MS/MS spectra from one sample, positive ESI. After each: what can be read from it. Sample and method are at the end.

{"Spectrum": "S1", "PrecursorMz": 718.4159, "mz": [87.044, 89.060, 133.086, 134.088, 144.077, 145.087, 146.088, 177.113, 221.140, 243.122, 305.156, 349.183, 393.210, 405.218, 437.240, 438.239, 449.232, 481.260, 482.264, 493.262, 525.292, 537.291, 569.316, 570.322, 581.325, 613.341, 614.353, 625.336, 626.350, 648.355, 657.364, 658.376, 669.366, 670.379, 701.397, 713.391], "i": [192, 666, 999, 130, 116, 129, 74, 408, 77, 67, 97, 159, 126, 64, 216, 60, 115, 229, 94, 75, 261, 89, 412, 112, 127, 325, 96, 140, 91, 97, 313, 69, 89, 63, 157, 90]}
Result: By mass alone: 144.077 C5H10N3O2+, 133.086 C6H13O3+, 89.060 C4H9O2+, 87.044 C4H7O2+. Possible markers: 133.086 (polyethylene glycol unit), 89.060 (polyethylene glycol unit). tR 4.3 min.

{"Spectrum": "S2", "PrecursorMz": 696.4020, "mz": [87.044, 89.060, 133.086, 134.090, 144.077, 145.087, 166.090, 175.097, 177.113, 261.133, 305.156, 349.186, 393.214, 405.206, 437.242, 438.239, 449.231, 481.259, 482.266, 493.261, 525.293, 526.292, 537.286, 569.314, 570.322, 581.316, 613.337, 614.337, 625.341, 626.350, 626.853, 657.362, 658.366, 669.366, 670.373], "i": [182, 618, 999, 64, 84, 75, 84, 71, 289, 66, 52, 114, 148, 72, 142, 77, 99, 182, 116, 64, 262, 91, 88, 308, 81, 81, 291, 56, 121, 204, 52, 157, 56, 87, 59], "label": ["C4H7O2+", "C4H9O2+", "C6H13O3+", "", "", "C7H13O3+", "", "C8H15O4+", "C8H17O4+", "C12H21O6+", "", "C16H29O8+", "", "", "", "", "", "", "", "", "", "", "", "C26H49O13+", "", "C27H49O13+", "", "", "C29H53O14+", "", "", "", "", "", ""]}
Result: Ion C29H62NO17+, likely [M+NH4]+ of C29H58O17; structure open. A better scan would help confirm this. tR 4.2 min.
Candidates for C29H58O17 [M+NH4]+, with the chance of each: OCCOCCOCCOCCOCCOCCOCCOCCOCCOCCOCCOCCOC1OCC(O)C(O)C1O (in silico): 0.11 | OCCOCCOCCOCCOCCOCCOCCOCCOCCOCCOCCOCCOC1OC(CO)C(O)C1O (in silico): 0.04 | none of these: 0.85

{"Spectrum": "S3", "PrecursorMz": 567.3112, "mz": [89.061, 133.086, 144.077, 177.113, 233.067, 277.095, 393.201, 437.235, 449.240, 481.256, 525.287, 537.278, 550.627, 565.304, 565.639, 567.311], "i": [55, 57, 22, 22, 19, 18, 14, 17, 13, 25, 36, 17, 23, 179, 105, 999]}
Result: By mass alone: 144.077 C5H10N3O2+, 133.086 C6H13O3+. Possible markers: 133.086 (polyethylene glycol unit). tR 4.4 min.

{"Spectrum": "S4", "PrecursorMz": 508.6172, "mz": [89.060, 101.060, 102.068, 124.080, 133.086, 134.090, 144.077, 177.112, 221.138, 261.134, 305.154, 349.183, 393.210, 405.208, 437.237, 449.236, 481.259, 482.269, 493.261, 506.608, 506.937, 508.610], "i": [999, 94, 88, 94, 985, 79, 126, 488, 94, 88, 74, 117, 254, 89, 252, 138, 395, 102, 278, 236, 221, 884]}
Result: By mass alone: 133.086 C6H13O3+, 101.060 C5H9O2+. Possible markers: 133.086 (polyethylene glycol unit). tR 4.3 min.

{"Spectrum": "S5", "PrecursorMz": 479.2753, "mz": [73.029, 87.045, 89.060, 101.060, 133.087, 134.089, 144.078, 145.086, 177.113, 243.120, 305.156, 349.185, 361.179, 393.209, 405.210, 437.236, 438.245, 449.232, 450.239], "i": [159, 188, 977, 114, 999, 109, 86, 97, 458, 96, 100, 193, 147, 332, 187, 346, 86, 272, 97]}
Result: By mass alone: 145.086 C7H13O3+, 101.060 C5H9O2+, 89.060 C4H9O2+. Possible markers: 89.060 (polyethylene glycol unit). tR 4.3 min.

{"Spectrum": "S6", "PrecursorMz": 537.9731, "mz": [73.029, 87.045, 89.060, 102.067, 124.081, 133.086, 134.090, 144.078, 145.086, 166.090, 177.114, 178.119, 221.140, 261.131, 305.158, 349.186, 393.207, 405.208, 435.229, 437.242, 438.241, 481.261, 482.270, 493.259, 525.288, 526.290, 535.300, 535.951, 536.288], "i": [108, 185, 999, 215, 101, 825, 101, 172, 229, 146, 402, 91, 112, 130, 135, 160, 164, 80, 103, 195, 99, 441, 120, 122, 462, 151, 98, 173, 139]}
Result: By mass alone: 145.086 C7H13O3+, 133.086 C6H13O3+. Possible markers: 133.086 (polyethylene glycol unit). tR 4.4 min.

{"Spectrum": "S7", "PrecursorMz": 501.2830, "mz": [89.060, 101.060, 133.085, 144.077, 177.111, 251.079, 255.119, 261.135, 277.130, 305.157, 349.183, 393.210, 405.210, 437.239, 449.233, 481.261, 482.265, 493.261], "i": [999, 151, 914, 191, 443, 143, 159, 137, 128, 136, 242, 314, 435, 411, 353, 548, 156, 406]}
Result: By mass alone: 144.077 C5H10N3O2+, 133.085 C6H13O3+. Possible markers: 133.085 (polyethylene glycol unit). tR 4.3 min.

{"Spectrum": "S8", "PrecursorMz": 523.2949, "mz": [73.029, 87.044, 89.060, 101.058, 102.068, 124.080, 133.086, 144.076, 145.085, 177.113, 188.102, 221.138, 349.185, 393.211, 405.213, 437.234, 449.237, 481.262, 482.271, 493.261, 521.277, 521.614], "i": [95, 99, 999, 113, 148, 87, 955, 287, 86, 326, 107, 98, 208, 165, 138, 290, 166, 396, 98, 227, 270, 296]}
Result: By mass alone: 133.086 C6H13O3+, 89.060 C4H9O2+, 87.044 C4H7O2+. Possible markers: 133.086 (polyethylene glycol unit), 89.060 (polyethylene glycol unit). tR 4.3 min.

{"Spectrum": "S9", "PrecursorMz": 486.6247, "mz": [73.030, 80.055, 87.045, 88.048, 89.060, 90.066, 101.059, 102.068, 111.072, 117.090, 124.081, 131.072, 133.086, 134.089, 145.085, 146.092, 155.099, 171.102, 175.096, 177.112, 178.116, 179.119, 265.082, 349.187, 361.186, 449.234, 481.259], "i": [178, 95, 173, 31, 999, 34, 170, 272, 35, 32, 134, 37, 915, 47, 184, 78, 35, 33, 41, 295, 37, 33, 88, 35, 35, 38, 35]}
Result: By mass alone: 146.092 C5H12N3O2+, 133.086 C6H13O3+, 89.060 C4H9O2+. Possible markers: 133.086 (polyethylene glycol unit), 89.060 (polyethylene glycol unit). tR 4.3 min.

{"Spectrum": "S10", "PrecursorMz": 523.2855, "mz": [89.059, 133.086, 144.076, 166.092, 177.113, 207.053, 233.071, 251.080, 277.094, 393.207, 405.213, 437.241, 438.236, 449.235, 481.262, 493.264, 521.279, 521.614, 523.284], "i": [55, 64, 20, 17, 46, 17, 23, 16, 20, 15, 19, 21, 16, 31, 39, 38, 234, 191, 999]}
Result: By mass alone: 144.076 C5H10N3O2+, 133.086 C6H13O3+, 89.059 C4H9O2+. Possible markers: 133.086 (polyethylene glycol unit), 89.059 (polyethylene glycol unit). tR 4.3 min.

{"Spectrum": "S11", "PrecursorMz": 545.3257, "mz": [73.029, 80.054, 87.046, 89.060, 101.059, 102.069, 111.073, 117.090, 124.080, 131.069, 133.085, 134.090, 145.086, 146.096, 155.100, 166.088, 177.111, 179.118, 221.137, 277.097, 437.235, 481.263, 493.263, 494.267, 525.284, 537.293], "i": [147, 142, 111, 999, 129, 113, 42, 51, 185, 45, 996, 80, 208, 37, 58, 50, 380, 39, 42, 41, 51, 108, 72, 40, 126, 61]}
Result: By mass alone: 145.086 C7H13O3+, 89.060 C4H9O2+. Possible markers: 89.060 (polyethylene glycol unit). tR 4.4 min.

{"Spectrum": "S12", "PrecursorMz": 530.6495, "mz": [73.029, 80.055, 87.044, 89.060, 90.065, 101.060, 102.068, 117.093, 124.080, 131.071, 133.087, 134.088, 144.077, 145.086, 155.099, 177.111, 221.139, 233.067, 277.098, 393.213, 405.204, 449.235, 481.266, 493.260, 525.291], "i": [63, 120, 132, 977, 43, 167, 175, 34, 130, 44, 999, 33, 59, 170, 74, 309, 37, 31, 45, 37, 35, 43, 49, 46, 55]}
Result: By mass alone: 145.086 C7H13O3+, 101.060 C5H9O2+, 89.060 C4H9O2+, 87.044 C4H7O2+. Possible markers: 89.060 (polyethylene glycol unit). tR 4.4 min.

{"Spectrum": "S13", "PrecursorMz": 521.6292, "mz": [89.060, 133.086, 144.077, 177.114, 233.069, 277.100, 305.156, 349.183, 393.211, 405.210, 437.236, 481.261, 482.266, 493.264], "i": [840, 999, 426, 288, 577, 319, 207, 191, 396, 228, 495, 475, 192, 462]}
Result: By mass alone: 133.086 C6H13O3+, 89.060 C4H9O2+. Possible markers: 133.086 (polyethylene glycol unit), 89.060 (polyethylene glycol unit). tR 4.3 min.

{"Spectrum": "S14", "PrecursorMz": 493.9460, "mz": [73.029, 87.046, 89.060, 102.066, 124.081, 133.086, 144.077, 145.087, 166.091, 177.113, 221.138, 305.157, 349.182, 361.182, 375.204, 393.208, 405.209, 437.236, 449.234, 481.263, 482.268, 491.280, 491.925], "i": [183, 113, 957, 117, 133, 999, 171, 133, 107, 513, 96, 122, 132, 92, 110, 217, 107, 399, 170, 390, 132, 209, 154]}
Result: By mass alone: 144.077 C5H10N3O2+, 133.086 C6H13O3+, 102.066 C3H8N3O+, 89.060 C4H9O2+. Possible markers: 133.086 (polyethylene glycol unit), 89.060 (polyethylene glycol unit). tR 4.3 min.

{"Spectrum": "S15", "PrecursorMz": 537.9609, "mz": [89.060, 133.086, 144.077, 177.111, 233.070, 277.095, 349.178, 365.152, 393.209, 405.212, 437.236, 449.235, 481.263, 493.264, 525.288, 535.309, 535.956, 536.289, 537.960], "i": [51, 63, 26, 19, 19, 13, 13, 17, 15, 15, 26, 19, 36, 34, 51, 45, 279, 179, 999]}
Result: By mass alone: 144.077 C5H10N3O2+, 133.086 C6H13O3+, 89.060 C4H9O2+. Possible markers: 133.086 (polyethylene glycol unit), 89.060 (polyethylene glycol unit). tR 4.3 min.

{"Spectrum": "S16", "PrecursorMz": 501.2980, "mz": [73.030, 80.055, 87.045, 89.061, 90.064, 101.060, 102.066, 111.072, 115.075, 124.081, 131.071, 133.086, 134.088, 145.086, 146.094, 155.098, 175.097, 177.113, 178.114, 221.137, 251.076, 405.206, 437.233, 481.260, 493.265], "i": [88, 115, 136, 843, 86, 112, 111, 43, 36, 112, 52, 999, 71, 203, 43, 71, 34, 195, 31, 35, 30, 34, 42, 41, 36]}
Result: By mass alone: 145.086 C7H13O3+, 133.086 C6H13O3+, 131.071 C6H11O3+, 102.066 C3H8N3O+, 101.060 C5H9O2+. Possible markers: 133.086 (polyethylene glycol unit). tR 4.3 min.

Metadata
Source given for the study: Marine Sediment
MS platform: impact
Study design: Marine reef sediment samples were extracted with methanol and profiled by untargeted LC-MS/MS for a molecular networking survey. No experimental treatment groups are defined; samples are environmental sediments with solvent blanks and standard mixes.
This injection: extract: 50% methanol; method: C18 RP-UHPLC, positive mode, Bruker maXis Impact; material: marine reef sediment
Study: SEED Sediment Samples Dec 2018
